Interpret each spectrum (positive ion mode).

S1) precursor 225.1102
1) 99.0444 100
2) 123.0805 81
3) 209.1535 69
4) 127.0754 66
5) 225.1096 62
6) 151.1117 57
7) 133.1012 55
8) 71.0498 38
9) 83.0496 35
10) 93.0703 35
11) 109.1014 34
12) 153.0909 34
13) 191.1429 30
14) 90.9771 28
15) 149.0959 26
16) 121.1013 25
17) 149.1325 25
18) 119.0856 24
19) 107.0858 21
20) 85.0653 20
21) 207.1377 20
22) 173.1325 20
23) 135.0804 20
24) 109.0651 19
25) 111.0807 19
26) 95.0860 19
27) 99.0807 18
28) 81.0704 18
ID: Low-mass fragments fit 151.1117 C10H15O+, 149.1325 C11H17+, 149.0959 C10H13O+, 135.0804 C9H11O+, 133.1012 C10H13+, 127.0754 C7H11O2+, 123.0805 C8H11O+, 119.0856 C9H11+, 111.0807 C7H11O+, 109.1014 C8H13+, 99.0807 C6H11O+, 99.0444 C5H7O2+, 95.0860 C7H11+, 85.0653 C5H9O+, 83.0496 C5H7O+, 81.0704 C6H9+. Formula: undetermined. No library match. Eluted at 2.5 min.

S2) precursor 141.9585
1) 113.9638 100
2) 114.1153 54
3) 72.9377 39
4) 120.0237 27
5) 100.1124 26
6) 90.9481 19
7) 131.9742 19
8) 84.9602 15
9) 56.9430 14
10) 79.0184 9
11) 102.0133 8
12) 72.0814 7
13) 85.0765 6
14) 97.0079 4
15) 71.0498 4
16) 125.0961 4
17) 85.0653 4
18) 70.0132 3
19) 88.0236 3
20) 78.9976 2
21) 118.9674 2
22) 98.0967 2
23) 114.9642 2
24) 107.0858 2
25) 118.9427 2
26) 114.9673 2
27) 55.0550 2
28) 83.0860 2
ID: Likely inorganic or metal-containing ion. Eluted at 2.5 min.

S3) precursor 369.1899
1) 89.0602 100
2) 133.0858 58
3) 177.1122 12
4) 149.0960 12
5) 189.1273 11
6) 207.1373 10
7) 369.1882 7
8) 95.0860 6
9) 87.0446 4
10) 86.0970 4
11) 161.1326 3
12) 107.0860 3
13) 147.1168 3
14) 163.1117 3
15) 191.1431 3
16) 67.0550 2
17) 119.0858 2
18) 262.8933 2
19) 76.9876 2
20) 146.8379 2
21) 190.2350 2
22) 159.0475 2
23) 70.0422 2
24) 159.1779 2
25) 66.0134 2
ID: Ion formula probably C19H29O7+. This ion alone may not settle the call. Eluted at 2.4 min.
Peaks: 89.0602 C4H9O2+; 95.0860 C7H11+; 133.0858 C6H13O3+; 149.0960 C10H13O+; 177.1122 C8H17O4+; 189.1273 C13H17O+; 207.1373 C13H19O2+; 369.1882 precursor

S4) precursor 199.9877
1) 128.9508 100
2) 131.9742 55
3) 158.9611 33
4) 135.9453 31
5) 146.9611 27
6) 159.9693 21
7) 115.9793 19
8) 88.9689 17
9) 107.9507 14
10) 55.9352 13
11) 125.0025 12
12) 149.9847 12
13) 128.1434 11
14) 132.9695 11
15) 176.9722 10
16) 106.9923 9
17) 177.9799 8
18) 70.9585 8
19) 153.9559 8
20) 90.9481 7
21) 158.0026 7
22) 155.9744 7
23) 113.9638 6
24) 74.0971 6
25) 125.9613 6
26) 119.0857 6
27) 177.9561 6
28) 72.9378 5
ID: Likely inorganic or metal-containing ion. Eluted at 2.4 min.

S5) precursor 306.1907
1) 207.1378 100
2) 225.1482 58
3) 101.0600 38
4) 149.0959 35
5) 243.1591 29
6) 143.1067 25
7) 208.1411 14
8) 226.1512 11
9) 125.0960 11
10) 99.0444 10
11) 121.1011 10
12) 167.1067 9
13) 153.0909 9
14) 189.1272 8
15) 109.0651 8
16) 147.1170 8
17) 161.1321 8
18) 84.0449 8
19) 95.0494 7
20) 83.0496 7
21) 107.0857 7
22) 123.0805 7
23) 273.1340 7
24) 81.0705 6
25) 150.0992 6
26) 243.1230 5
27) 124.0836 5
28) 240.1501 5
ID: C14H28NO6+; most likely C14H24O6 as [M+NH4]+. No structure assigned. Eluted at 2.4 min.
Peaks: 81.0705 C6H9+; 83.0496 C5H7O+; 95.0494 C6H7O+; 99.0444 C5H7O2+; 101.0600 C5H9O2+; 107.0857 C8H11+; 109.0651 C7H9O+; 121.1011 C9H13+; 123.0805 C8H11O+; 125.0960 C8H13O+; 143.1067 C8H15O2+; 147.1170 C11H15+; 149.0959 C10H13O+; 153.0909 C9H13O2+; 161.1321 C12H17+; 167.1067 C10H15O2+; 189.1272 C13H17O+; 207.1378 C13H19O2+; 225.1482 C13H21O3+; 243.1230 C12H19O5+; 243.1591 C13H23O4+

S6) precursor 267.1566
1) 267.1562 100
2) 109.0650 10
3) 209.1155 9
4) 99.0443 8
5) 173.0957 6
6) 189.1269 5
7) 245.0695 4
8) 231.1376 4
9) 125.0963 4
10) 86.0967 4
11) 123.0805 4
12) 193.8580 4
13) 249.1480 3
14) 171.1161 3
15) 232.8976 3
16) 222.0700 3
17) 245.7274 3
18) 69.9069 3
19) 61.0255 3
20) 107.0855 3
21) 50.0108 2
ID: Precursor loses H2O to 249.1480. Low-mass fragments fit 125.0963 C8H13O+, 99.0443 C5H7O2+, 86.0967 C5H12N+. Formula: undetermined. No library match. Eluted at 2.4 min.

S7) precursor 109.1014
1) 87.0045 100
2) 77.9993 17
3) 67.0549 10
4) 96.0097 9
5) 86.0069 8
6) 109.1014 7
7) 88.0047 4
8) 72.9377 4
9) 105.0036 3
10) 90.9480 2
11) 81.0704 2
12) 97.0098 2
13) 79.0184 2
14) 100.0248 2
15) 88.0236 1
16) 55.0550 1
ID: Ion formula C8H13+; adduct and structure open. A better scan would help confirm this. Much of the strong signal is not assigned to this ion. Eluted at 2.5 min.

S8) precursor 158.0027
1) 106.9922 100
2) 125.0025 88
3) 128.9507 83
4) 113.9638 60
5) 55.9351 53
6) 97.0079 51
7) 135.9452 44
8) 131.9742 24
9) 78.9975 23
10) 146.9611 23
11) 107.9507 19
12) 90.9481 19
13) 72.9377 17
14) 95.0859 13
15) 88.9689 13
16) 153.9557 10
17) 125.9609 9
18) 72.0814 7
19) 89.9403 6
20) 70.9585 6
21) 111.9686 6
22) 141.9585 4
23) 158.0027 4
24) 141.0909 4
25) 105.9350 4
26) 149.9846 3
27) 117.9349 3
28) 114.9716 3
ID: Probably not a sample metabolite as such: iron adduct ion, FeC5H10O2+. A better scan would help confirm this. Eluted at 2.5 min.

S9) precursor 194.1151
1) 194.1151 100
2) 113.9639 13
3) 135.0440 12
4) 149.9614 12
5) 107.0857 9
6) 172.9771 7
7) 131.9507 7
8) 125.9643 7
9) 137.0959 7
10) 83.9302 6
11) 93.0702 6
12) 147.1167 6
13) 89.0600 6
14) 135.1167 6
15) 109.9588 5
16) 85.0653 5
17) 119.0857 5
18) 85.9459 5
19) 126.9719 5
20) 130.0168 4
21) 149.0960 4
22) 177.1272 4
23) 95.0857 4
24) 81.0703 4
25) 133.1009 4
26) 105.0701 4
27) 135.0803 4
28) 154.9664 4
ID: Likely inorganic or metal-containing ion. A better scan would help confirm this. Eluted at 2.6 min.

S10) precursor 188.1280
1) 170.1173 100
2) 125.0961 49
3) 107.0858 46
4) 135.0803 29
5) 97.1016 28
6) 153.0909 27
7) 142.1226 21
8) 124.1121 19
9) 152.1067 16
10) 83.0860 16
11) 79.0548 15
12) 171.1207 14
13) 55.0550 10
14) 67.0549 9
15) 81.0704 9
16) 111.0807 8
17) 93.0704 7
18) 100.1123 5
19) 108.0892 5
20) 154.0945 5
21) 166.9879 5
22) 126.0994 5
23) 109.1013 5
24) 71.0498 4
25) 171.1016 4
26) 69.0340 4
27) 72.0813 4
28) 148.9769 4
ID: Tentatively 9-amino-9-oxononanoic acid, NC(=O)CCCCCCCC(=O)O (C9H17NO3, [M+H]+). Class: Fatty Acyls. Eluted at 2.5 min.
Peaks: 55.0550 C4H7+; 67.0549 C5H7+; 69.0340 C4H5O+; 71.0498 C4H7O+; 79.0548 C6H7+; 81.0704 C6H9+; 83.0860 C6H11+; 93.0704 C7H9+; 97.1016 C7H13+; 100.1123 C6H14N+; 107.0858 C8H11+; 109.1013 C8H13+; 111.0807 C7H11O+; 124.1121 C8H14N+; 125.0961 C8H13O+; 135.0803 C9H11O+; 142.1226 C8H16NO+; 152.1067 C9H14NO+; 153.0909 C9H13O2+; 170.1173 C9H16NO2+; 171.1016 C9H15O3+
Structure candidates for C9H17NO3 [M+H]+, most likely first: 9-amino-9-oxononanoic acid, NC(=O)CCCCCCCC(=O)O 51%; 8-amino-7-oxononanoic acid, CC(N)C(=O)CCCCCC(=O)O 7%; 8-amino-2-methyl-8-oxooctanoic acid, CC(CCCCCC(N)=O)C(=O)O 5%; none of these 37%

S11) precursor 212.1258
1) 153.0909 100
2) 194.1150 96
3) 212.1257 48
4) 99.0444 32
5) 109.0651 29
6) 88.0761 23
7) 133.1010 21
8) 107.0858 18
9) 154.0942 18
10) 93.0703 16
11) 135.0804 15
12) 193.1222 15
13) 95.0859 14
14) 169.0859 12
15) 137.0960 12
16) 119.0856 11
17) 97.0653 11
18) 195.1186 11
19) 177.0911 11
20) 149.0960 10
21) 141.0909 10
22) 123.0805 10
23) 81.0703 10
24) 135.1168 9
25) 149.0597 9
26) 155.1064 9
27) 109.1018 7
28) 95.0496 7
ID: Precursor loses H2O to 194.1150. Low-mass fragments fit 88.0761 C4H10NO+. Candidate ion formulas, none certain: C9H19NNaO3+, score 0.13. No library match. Eluted at 2.5 min.

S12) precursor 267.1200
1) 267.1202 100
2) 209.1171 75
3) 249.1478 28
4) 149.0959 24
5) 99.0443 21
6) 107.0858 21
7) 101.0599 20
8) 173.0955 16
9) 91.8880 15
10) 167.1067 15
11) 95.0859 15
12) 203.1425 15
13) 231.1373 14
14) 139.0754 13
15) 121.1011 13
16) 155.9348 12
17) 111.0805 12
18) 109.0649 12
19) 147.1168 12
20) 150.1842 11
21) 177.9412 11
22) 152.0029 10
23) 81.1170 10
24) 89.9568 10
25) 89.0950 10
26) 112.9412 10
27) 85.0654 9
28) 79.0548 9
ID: C12H20NaO5+; most likely C12H20O5 as [M+Na]+. No structure assigned. A better scan would help confirm this. Eluted at 2.3 min.
Peaks: 79.0548 C6H7+; 85.0654 C5H9O+; 95.0859 C7H11+; 99.0443 C5H7O2+; 101.0599 C5H9O2+; 107.0858 C8H11+; 109.0649 C7H9O+; 111.0805 C7H11O+; 121.1011 C9H13+; 139.0754 C8H11O2+; 147.1168 C11H15+; 149.0959 C10H13O+; 167.1067 C10H15O2+; 173.0955 C12H13O+; 209.1171 C12H17O3+; 267.1202 precursor

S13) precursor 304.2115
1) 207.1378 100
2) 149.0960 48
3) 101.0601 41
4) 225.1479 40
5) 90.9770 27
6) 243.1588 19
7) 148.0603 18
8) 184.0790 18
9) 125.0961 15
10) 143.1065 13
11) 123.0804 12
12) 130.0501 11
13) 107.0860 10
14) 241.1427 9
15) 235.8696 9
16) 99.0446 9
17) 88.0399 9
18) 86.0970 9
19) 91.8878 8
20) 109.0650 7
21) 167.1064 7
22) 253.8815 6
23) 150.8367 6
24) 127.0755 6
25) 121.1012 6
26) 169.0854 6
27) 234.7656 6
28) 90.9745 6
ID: Ion formula probably C15H30NO5+. Eluted at 2.4 min.
Peaks: 86.0970 C5H12N+; 88.0399 C3H6NO2+; 99.0446 C5H7O2+; 101.0601 C5H9O2+; 107.0860 C8H11+; 109.0650 C7H9O+; 121.1012 C9H13+; 123.0804 C8H11O+; 125.0961 C8H13O+; 127.0755 C7H11O2+; 130.0501 C5H8NO3+; 143.1065 C8H15O2+; 148.0603 C5H10NO4+; 149.0960 C10H13O+; 167.1064 C10H15O2+; 207.1378 C13H19O2+; 225.1479 C13H21O3+; 243.1588 C13H23O4+

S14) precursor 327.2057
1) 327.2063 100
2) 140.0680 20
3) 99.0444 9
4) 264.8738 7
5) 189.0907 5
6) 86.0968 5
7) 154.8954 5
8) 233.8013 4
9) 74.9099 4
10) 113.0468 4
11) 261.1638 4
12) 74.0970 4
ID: Low-mass fragments fit 99.0444 C5H7O2+, 86.0968 C5H12N+, 74.0970 C4H12N+. Formula: undetermined. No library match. Eluted at 2.6 min.

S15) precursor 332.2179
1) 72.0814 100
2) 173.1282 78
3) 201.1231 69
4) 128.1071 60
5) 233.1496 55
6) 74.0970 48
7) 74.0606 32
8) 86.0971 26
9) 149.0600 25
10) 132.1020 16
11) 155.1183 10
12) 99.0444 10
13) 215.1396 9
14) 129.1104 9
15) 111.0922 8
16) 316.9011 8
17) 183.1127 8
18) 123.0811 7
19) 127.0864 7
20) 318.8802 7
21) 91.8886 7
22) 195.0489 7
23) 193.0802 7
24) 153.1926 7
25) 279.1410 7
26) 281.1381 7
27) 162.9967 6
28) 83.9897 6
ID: C15H30N3O5+; most likely C15H29N3O5 as [M+H]+. No structure assigned. Eluted at 2.3 min.
Peaks: 72.0814 C4H10N+; 74.0606 C3H8NO+; 74.0970 C4H12N+; 86.0971 C5H12N+; 99.0444 C5H7O2+; 111.0922 C6H11N2+; 123.0811 C8H11O+; 127.0864 C6H11N2O+; 128.1071 C7H14NO+; 132.1020 C6H14NO2+; 149.0600 C9H9O2+; 155.1183 C8H15N2O+; 173.1282 C8H17N2O2+; 183.1127 C9H15N2O2+; 201.1231 C9H17N2O3+; 215.1396 C10H19N2O3+; 233.1496 C10H21N2O4+

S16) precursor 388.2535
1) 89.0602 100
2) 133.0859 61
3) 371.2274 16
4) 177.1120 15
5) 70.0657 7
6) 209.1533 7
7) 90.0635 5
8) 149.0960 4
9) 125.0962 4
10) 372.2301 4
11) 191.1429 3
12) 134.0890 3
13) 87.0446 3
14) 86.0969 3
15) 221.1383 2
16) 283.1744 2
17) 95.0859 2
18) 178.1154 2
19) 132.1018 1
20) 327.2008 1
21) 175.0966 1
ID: Likely Octaethylene glycol, OCCOCCOCCOCCOCCOCCOCCOCCO (C16H34O9, [M+NH4]+). Class: Organooxygen compounds. Eluted at 2.4 min.
Peaks: 89.0602 C4H9O2+ from *CCOCCO; 125.0962 C8H13O+; 133.0859 C6H13O3+ from *CCOCCOCCO; 149.0960 C10H13O+; 177.1120 C8H17O4+ from *CCOCCOCCOCCO; 209.1533 C13H21O2+; 371.2274 C16H35O9+
Structure candidates for C16H34O9 [M+NH4]+, most likely first: Octaethylene glycol, OCCOCCOCCOCCOCCOCCOCCOCCO 88%; none of these 12%

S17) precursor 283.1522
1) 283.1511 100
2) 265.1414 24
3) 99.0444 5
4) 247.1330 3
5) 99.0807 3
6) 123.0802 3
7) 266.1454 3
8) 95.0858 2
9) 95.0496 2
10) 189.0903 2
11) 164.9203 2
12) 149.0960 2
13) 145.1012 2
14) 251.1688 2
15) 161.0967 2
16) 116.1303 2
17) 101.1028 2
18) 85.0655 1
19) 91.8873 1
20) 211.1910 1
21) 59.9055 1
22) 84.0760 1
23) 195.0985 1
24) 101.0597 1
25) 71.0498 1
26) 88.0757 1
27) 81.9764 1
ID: Ion formula probably C13H24NaO5+. A better scan would help confirm this. Eluted at 2.5 min.
Peaks: 71.0498 C4H7O+; 85.0655 C5H9O+; 95.0496 C6H7O+; 95.0858 C7H11+; 99.0444 C5H7O2+; 99.0807 C6H11O+; 101.0597 C5H9O2+; 123.0802 C8H11O+; 145.1012 C11H13+; 149.0960 C10H13O+; 161.0967 C11H13O+; 195.0985 C9H16NaO3+; 265.1414 C13H22NaO4+; 283.1511 precursor

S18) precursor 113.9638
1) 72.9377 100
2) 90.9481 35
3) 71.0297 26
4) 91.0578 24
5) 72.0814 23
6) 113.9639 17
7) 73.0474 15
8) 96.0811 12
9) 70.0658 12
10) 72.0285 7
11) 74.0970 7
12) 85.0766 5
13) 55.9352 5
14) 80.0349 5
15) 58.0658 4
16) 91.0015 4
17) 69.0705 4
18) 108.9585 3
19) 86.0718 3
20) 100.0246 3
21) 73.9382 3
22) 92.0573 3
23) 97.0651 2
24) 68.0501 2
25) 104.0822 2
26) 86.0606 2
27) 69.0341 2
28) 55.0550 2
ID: Probably not a sample metabolite as such: iron adduct ion, FeC2H4NO+. Eluted at 2.4 min.

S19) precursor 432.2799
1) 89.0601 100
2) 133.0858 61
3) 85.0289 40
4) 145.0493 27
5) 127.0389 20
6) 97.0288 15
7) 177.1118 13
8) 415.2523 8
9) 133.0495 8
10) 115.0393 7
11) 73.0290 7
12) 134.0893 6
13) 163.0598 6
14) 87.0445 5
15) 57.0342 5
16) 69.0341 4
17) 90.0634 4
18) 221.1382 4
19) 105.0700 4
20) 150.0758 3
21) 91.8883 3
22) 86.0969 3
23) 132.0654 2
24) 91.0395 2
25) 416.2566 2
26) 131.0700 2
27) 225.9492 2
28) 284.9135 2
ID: Tentatively Nonaethylene glycol, OCCOCCOCCOCCOCCOCCOCCOCCOCCO (C18H38O10, [M+NH4]+). Class: Organooxygen compounds. Eluted at 2.5 min.
Peaks: 57.0342 C3H5O+; 69.0341 C4H5O+; 73.0290 C3H5O2+; 85.0289 C4H5O2+; 87.0445 C4H7O2+; 89.0601 C4H9O2+; 97.0288 C5H5O2+; 115.0393 C5H7O3+; 127.0389 C6H7O3+; 133.0495 C5H9O4+; 133.0858 C6H13O3+; 145.0493 C6H9O4+; 163.0598 C6H11O5+; 177.1118 C8H17O4+
Structure candidates for C18H38O10 [M+NH4]+, most likely first: Nonaethylene glycol, OCCOCCOCCOCCOCCOCCOCCOCCOCCO 67%; none of these 33%

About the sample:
Species: Homo sapiens
Acquired on: Q Exactive
Study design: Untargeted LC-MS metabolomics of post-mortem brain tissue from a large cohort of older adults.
Material: brain tissue
Data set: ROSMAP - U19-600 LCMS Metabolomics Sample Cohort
